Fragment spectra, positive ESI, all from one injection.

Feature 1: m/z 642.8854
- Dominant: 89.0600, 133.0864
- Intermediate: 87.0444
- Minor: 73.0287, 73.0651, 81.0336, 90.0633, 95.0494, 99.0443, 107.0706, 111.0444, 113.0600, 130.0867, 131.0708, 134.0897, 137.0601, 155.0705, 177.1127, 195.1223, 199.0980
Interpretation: Small ions: 89.0600 C4H9O2+, 87.0444 C4H7O2+, 73.0287 C3H5O2+. Possible markers: 89.0600 (polyethylene glycol unit). No formula scored well. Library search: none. Elutes at 72 s. Collision energy 27.5.

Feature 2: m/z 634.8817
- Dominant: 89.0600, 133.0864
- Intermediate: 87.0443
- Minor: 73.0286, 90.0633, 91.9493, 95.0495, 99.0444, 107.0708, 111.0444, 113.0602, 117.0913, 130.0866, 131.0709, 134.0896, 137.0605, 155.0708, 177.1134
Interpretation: Small ions: 89.0600 C4H9O2+, 87.0443 C4H7O2+, 73.0286 C3H5O2+. Possible markers: 89.0600 (polyethylene glycol unit). No formula scored well. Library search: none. The spectrum may be mixed. Elutes at 72 s. Collision energy 27.5.

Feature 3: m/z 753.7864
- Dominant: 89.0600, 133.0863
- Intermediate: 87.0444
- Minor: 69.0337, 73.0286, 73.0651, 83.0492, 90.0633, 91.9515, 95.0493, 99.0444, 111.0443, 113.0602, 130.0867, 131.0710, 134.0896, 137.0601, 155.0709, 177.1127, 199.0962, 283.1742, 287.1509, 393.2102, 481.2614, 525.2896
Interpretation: Small ions: 89.0600 C4H9O2+, 87.0444 C4H7O2+, 73.0286 C3H5O2+. Possible markers: 89.0600 (polyethylene glycol unit). No formula scored well. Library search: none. Elutes at 74 s. Collision energy 27.5.

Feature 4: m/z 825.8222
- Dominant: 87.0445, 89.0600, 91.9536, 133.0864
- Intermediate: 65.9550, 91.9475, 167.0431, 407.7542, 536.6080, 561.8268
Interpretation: Small ions: 89.0600 C4H9O2+, 87.0445 C4H7O2+. Possible markers: 89.0600 (polyethylene glycol unit). No formula scored well. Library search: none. Elutes at 76 s. Collision energy 27.5.

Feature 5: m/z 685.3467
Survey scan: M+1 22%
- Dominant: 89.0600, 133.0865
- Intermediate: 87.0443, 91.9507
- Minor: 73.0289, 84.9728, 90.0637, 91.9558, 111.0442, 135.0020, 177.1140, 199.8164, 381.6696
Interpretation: Small ions: 89.0600 C4H9O2+, 87.0443 C4H7O2+, 73.0289 C3H5O2+. Possible markers: 89.0600 (polyethylene glycol unit). No formula scored well. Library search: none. Elutes at 88 s. Collision energy 27.5.

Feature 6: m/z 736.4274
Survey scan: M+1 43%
- Dominant: 87.0445 [C4H7O2+], 89.0601 [C4H9O2+], 133.0866 [C6H13O3+]
- Intermediate: 91.9479, 91.9540, 99.0442 [C5H7O2+], 155.0705 [C8H11O3+], 177.1126 [C8H17O4+], 297.9471, 343.9448, 592.9120
- Minor: 71.9638
Interpretation: C32H66NO17+; most likely C32H62O17 as [M+NH4]+. No structure assigned. This scan alone may not settle the call. Elutes at 91 s. Collision energy 27.5.

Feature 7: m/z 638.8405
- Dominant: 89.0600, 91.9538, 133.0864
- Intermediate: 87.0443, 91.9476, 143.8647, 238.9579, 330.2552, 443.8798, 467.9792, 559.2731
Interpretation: Small ions: 89.0600 C4H9O2+, 87.0443 C4H7O2+. Possible markers: 89.0600 (polyethylene glycol unit). No formula scored well. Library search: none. Elutes at 92 s. Collision energy 27.5.

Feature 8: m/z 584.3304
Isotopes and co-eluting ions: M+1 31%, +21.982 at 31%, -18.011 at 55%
- Dominant: 104.1073 [C5H14NO+], 184.0738 [C5H15NO4P+]
- Intermediate: 86.0964 [C5H12N+], 91.9536
- Minor: 311.0173
Interpretation: A weak lead: LPC 22:6;O, C30H50NO8P, [M+H]+. Elutes at 107 s. Collision energy 27.5.

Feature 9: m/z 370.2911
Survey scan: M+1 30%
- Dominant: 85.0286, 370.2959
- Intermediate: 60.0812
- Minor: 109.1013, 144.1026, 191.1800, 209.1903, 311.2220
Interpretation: Small ions: 85.0286 C4H5O2+, 60.0812 C3H10N+. Possible markers: 85.0286 (the acylcarnitine marker). No formula scored well. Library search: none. Elutes at 117 s. Collision energy 27.5.

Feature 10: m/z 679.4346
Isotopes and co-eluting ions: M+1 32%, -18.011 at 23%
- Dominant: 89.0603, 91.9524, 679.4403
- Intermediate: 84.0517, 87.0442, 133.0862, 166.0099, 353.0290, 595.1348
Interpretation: Small ions: 89.0603 C4H9O2+, 87.0442 C4H7O2+. Possible markers: 89.0603 (polyethylene glycol unit). No formula scored well. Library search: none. Elutes at 134 s. Collision energy 27.5.

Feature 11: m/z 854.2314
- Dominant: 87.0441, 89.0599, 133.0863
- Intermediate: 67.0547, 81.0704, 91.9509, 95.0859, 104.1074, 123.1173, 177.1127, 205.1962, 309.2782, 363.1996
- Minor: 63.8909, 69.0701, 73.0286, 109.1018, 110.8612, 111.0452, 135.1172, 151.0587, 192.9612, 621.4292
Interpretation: Small ions: 135.1172 C10H15+, 123.1173 C9H15+, 111.0452 C6H7O2+, 109.1018 C8H13+, 104.1074 C5H14NO+, 95.0859 C7H11+, 89.0599 C4H9O2+, 87.0441 C4H7O2+, 81.0704 C6H9+, 73.0286 C3H5O2+, 69.0701 C5H9+, 67.0547 C5H7+. Possible markers: 104.1074 (choline), 89.0599 (polyethylene glycol unit). No formula scored well. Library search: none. The spectrum may be mixed. Elutes at 139 s. Collision energy 27.5.

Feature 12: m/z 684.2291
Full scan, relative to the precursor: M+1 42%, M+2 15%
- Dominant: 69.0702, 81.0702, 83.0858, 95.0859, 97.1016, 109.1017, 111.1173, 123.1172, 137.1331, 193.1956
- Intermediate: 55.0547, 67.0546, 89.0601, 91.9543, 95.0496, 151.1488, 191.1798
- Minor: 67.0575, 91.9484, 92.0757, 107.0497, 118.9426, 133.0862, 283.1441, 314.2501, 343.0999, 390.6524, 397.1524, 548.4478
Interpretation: Small ions: 151.1488 C11H19+, 137.1331 C10H17+, 123.1172 C9H15+, 111.1173 C8H15+, 109.1017 C8H13+, 97.1016 C7H13+, 95.0859 C7H11+, 89.0601 C4H9O2+, 83.0858 C6H11+, 81.0702 C6H9+, 69.0702 C5H9+, 67.0546 C5H7+, 55.0547 C4H7+. Possible markers: 89.0601 (polyethylene glycol unit). Ranked ion formulas (unconfirmed): C34H38NO14+ (score 0.12, explains 95%); C27H42NO19+ (score 0.11, explains 95%). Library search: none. Elutes at 142 s. Collision energy 27.5.

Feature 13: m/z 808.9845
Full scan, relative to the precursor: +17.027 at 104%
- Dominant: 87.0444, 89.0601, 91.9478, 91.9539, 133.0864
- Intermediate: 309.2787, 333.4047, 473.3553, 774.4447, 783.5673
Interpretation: Small ions: 89.0601 C4H9O2+, 87.0444 C4H7O2+. Possible markers: 89.0601 (polyethylene glycol unit). No formula scored well. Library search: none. Elutes at 143 s. Collision energy 27.5.

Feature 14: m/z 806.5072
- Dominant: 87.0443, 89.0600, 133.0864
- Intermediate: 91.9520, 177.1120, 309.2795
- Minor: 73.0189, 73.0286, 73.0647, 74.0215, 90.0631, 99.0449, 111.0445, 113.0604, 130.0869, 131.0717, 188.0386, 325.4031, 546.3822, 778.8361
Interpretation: Small ions: 99.0449 C5H7O2+, 89.0600 C4H9O2+, 87.0443 C4H7O2+, 73.0286 C3H5O2+. Possible markers: 89.0600 (polyethylene glycol unit). No formula scored well. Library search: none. Elutes at 144 s. Collision energy 27.5.

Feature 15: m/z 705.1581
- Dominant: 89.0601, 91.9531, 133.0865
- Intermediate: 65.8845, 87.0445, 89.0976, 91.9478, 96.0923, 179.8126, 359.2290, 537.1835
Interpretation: Small ions: 89.0976 C5H13O+, 89.0601 C4H9O2+, 87.0445 C4H7O2+. Possible markers: 89.0601 (polyethylene glycol unit). No formula scored well. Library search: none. Elutes at 145 s. Collision energy 27.5.

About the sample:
Species: Mus musculus
Acquired on: Thermo Q Exactive Orbitrap
Sample: treatment: vehicle; medium: control diet; material: blood plasma; diet: ctrl; sample source: Plasma; chromatography: Reversed phase; Thermo Acclaim C30 (150 x 2.1mm,3um)
Data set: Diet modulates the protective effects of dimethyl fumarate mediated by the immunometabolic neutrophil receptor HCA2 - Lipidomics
